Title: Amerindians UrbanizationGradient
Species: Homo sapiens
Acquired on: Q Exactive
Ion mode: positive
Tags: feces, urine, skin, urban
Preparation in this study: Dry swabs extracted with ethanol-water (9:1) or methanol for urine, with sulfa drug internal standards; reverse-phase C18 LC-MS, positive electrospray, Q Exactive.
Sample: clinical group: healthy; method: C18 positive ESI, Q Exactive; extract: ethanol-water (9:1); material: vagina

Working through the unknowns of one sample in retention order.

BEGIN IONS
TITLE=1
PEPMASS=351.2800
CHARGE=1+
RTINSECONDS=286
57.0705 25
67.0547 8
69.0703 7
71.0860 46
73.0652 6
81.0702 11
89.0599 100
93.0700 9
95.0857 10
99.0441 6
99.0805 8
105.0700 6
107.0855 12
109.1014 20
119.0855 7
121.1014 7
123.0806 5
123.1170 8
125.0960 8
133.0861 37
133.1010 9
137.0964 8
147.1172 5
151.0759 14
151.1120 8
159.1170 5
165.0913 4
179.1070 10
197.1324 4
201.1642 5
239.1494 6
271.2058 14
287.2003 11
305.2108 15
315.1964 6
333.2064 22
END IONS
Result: Fragments with one fitting formula: 151.0759 C9H11O2+, 109.1014 C8H13+, 89.0599 C4H9O2+, 71.0860 C5H11+, 57.0705 C4H9+. Often a marker: 89.0599 (polyethylene glycol unit); isomers are possible. No formula scored well. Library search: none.

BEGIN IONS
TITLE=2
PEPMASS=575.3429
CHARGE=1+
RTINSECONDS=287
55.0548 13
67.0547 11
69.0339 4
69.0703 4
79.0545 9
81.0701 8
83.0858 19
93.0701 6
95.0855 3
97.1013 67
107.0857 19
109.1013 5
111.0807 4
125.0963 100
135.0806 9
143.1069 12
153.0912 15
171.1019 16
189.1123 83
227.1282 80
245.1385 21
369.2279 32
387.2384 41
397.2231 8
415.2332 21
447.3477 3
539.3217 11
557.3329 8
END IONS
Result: Mass differences fit 2 H2O to 539.3217. Ion formula probably C29H51O11+.

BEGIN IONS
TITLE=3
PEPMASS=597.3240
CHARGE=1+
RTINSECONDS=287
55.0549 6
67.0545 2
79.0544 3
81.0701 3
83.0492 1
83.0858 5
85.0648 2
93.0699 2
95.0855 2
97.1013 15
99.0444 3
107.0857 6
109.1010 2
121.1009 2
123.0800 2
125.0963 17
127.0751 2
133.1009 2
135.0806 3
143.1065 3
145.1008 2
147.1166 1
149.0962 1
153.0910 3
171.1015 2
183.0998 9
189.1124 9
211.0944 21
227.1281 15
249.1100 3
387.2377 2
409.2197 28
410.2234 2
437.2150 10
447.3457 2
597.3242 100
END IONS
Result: Ion formula probably C29H50NaO11+.
